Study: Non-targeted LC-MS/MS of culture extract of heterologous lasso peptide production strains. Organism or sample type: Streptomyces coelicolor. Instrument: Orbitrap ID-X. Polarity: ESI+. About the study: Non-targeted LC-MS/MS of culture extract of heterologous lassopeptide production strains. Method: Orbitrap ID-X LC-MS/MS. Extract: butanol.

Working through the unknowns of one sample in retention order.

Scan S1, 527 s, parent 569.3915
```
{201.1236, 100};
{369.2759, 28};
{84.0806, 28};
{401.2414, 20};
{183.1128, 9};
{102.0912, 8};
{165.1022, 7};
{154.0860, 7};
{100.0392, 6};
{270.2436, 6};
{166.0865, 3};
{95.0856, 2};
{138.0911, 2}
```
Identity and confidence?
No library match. Ranked ion formulas (unconfirmed): C29H53N4O7+, score 0.17. By mass alone: 165.1022 C9H13N2O+, 102.0912 C5H12NO+, 100.0392 C4H6NO2+, 84.0806 C5H10N+. Possible markers: 84.0806 (lysine or pipecolate immonium).

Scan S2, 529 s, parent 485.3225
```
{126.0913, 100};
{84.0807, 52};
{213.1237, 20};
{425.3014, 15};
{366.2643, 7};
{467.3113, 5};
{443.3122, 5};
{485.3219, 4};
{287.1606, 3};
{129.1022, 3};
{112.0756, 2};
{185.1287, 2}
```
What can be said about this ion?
Best ion formula, uncertain: C25H45N2O7+.
Fragment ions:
- 84.0807 C5H10N+
- 126.0913 C7H12NO+
- 213.1237 C10H17N2O3+
- 366.2643 C21H36NO4+
- 425.3014 C23H41N2O5+ (loss of C2H4O2)
- 443.3122 C23H43N2O6+ (loss of C2H2O)
- 467.3113 C25H43N2O6+ (loss of H2O)
- 485.3219 C25H45N2O7+ (precursor)

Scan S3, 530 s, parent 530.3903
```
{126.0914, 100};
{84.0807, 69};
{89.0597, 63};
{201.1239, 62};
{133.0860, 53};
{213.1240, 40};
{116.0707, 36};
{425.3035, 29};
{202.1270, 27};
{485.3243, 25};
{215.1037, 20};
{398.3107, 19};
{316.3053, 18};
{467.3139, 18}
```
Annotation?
The ion is C25H56NO10+. Likely class: Glycerolipids. A better scan would help confirm this.
Fragment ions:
- 89.0597 C4H9O2+
- 133.0860 C6H13O3+
